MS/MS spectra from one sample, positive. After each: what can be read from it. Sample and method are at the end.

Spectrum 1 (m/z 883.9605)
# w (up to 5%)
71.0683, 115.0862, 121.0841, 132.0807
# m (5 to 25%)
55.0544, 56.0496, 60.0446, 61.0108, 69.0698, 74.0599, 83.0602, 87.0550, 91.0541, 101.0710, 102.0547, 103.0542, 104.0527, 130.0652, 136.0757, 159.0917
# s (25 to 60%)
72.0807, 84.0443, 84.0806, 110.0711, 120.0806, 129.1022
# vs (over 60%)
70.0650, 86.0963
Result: By mass alone: 159.0917 C10H11N2+, 130.0652 C9H8N+, 110.0711 C5H8N3+, 103.0542 C8H7+, 102.0547 C4H8NO2+, 101.0710 C4H9N2O+, 91.0541 C7H7+, 87.0550 C3H7N2O+, 86.0963 C5H12N+, 84.0806 C5H10N+, 84.0443 C4H6NO+, 83.0602 C4H7N2+, 74.0599 C3H8NO+, 72.0807 C4H10N+, 70.0650 C4H8N+, 69.0698 C5H9+, 60.0446 C2H6NO+, 56.0496 C3H6N+, 55.0544 C4H7+. Often a marker: 110.0711 (histidine immonium), 86.0963 (leucine or isoleucine immonium), 84.0806 (lysine or pipecolate immonium); isomers are possible. No formula scored well. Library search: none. Observed at 5.3 min.

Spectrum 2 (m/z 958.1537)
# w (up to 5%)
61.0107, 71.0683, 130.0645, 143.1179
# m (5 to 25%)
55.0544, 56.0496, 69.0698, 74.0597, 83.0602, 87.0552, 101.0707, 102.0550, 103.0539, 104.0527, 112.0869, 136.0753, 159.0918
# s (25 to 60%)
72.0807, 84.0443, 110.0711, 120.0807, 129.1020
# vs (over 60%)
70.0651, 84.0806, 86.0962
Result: By mass alone: 159.0918 C10H11N2+, 112.0869 C5H10N3+, 110.0711 C5H8N3+, 103.0539 C8H7+, 102.0550 C4H8NO2+, 101.0707 C4H9N2O+, 87.0552 C3H7N2O+, 86.0962 C5H12N+, 84.0806 C5H10N+, 84.0443 C4H6NO+, 83.0602 C4H7N2+, 74.0597 C3H8NO+, 72.0807 C4H10N+, 70.0651 C4H8N+, 69.0698 C5H9+, 56.0496 C3H6N+, 55.0544 C4H7+. Often a marker: 110.0711 (histidine immonium), 86.0962 (leucine or isoleucine immonium), 84.0806 (lysine or pipecolate immonium); isomers are possible. No formula scored well. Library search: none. Observed at 5.3 min.

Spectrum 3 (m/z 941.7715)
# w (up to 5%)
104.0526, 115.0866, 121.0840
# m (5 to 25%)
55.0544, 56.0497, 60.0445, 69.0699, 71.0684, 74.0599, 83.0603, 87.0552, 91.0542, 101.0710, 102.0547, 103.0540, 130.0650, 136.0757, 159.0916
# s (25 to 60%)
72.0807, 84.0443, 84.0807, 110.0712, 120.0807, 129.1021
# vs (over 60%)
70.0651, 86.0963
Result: By mass alone: 159.0916 C10H11N2+, 130.0650 C9H8N+, 110.0712 C5H8N3+, 103.0540 C8H7+, 102.0547 C4H8NO2+, 101.0710 C4H9N2O+, 91.0542 C7H7+, 87.0552 C3H7N2O+, 86.0963 C5H12N+, 84.0807 C5H10N+, 84.0443 C4H6NO+, 83.0603 C4H7N2+, 74.0599 C3H8NO+, 72.0807 C4H10N+, 70.0651 C4H8N+, 69.0699 C5H9+, 60.0445 C2H6NO+, 56.0497 C3H6N+, 55.0544 C4H7+. Often a marker: 110.0712 (histidine immonium), 86.0963 (leucine or isoleucine immonium), 84.0807 (lysine or pipecolate immonium); isomers are possible. No formula scored well. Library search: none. Observed at 5.3 min.

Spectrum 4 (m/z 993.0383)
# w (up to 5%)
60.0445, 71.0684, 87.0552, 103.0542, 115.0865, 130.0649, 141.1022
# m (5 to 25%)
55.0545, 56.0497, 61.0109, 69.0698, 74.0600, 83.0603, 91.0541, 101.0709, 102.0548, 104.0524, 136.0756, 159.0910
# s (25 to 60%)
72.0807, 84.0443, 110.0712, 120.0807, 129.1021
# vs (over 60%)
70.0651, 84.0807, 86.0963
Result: By mass alone: 159.0910 C10H11N2+, 110.0712 C5H8N3+, 102.0548 C4H8NO2+, 101.0709 C4H9N2O+, 91.0541 C7H7+, 86.0963 C5H12N+, 84.0807 C5H10N+, 84.0443 C4H6NO+, 83.0603 C4H7N2+, 74.0600 C3H8NO+, 72.0807 C4H10N+, 70.0651 C4H8N+, 69.0698 C5H9+, 56.0497 C3H6N+, 55.0545 C4H7+. Often a marker: 110.0712 (histidine immonium), 86.0963 (leucine or isoleucine immonium), 84.0807 (lysine or pipecolate immonium); isomers are possible. No formula scored well. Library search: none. Observed at 5.3 min.

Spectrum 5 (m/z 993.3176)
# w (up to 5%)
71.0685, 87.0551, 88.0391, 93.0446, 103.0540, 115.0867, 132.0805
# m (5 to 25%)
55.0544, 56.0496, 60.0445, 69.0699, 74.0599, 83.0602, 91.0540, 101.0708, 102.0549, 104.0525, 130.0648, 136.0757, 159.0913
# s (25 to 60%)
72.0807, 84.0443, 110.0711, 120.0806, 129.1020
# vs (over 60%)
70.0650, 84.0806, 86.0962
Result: By mass alone: 159.0913 C10H11N2+, 130.0648 C9H8N+, 110.0711 C5H8N3+, 102.0549 C4H8NO2+, 101.0708 C4H9N2O+, 91.0540 C7H7+, 86.0962 C5H12N+, 84.0806 C5H10N+, 84.0443 C4H6NO+, 83.0602 C4H7N2+, 74.0599 C3H8NO+, 72.0807 C4H10N+, 70.0650 C4H8N+, 69.0699 C5H9+, 60.0445 C2H6NO+, 56.0496 C3H6N+, 55.0544 C4H7+. Often a marker: 110.0711 (histidine immonium), 86.0962 (leucine or isoleucine immonium), 84.0806 (lysine or pipecolate immonium); isomers are possible. No formula scored well. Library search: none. Observed at 5.3 min.

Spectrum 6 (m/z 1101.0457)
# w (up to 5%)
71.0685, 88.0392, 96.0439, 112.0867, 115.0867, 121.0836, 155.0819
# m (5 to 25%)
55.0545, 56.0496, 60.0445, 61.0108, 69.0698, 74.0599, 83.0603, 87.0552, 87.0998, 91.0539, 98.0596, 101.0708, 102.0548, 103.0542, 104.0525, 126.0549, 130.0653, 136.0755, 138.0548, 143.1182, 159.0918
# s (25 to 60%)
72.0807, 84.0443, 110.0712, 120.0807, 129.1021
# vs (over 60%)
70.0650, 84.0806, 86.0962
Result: By mass alone: 159.0918 C10H11N2+, 143.1182 C7H15N2O+, 138.0548 C7H8NO2+, 130.0653 C9H8N+, 126.0549 C6H8NO2+, 110.0712 C5H8N3+, 103.0542 C8H7+, 102.0548 C4H8NO2+, 101.0708 C4H9N2O+, 98.0596 C5H8NO+, 91.0539 C7H7+, 87.0552 C3H7N2O+, 86.0962 C5H12N+, 84.0806 C5H10N+, 84.0443 C4H6NO+, 83.0603 C4H7N2+, 74.0599 C3H8NO+, 72.0807 C4H10N+, 70.0650 C4H8N+, 69.0698 C5H9+, 60.0445 C2H6NO+, 56.0496 C3H6N+, 55.0545 C4H7+. Often a marker: 110.0712 (histidine immonium), 86.0962 (leucine or isoleucine immonium), 84.0806 (lysine or pipecolate immonium); isomers are possible. No formula scored well. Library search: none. Observed at 5.3 min.

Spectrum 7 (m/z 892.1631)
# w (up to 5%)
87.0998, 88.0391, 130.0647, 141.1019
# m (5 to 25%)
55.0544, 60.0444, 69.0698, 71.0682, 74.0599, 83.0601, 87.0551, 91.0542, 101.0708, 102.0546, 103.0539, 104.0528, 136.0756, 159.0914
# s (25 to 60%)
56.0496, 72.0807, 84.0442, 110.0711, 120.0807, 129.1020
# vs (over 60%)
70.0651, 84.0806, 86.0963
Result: By mass alone: 159.0914 C10H11N2+, 110.0711 C5H8N3+, 103.0539 C8H7+, 102.0546 C4H8NO2+, 101.0708 C4H9N2O+, 91.0542 C7H7+, 87.0551 C3H7N2O+, 86.0963 C5H12N+, 84.0806 C5H10N+, 84.0442 C4H6NO+, 83.0601 C4H7N2+, 74.0599 C3H8NO+, 72.0807 C4H10N+, 70.0651 C4H8N+, 69.0698 C5H9+, 60.0444 C2H6NO+, 56.0496 C3H6N+, 55.0544 C4H7+. Often a marker: 110.0711 (histidine immonium), 86.0963 (leucine or isoleucine immonium), 84.0806 (lysine or pipecolate immonium); isomers are possible. No formula scored well. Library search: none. Observed at 5.3 min.

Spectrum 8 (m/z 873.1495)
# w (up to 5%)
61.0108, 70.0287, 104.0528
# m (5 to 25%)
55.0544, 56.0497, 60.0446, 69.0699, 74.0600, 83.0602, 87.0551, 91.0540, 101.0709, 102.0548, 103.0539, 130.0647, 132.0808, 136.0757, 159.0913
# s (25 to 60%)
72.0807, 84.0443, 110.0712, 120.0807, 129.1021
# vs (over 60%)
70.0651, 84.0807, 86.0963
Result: By mass alone: 159.0913 C10H11N2+, 132.0808 C9H10N+, 130.0647 C9H8N+, 110.0712 C5H8N3+, 103.0539 C8H7+, 102.0548 C4H8NO2+, 101.0709 C4H9N2O+, 91.0540 C7H7+, 87.0551 C3H7N2O+, 86.0963 C5H12N+, 84.0807 C5H10N+, 84.0443 C4H6NO+, 83.0602 C4H7N2+, 74.0600 C3H8NO+, 72.0807 C4H10N+, 70.0651 C4H8N+, 69.0699 C5H9+, 60.0446 C2H6NO+, 56.0497 C3H6N+, 55.0544 C4H7+. Often a marker: 110.0712 (histidine immonium), 86.0963 (leucine or isoleucine immonium), 84.0807 (lysine or pipecolate immonium); isomers are possible. No formula scored well. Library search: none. Observed at 5.3 min.

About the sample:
Organism or sample type: Mus musculus
Acquired on: Q Exactive
Extract: 70% methanol
Material: liver
Dataset: BAAT knockout mouse metabolome
Tags: Mouse, bile acid, BAAT
MassIVE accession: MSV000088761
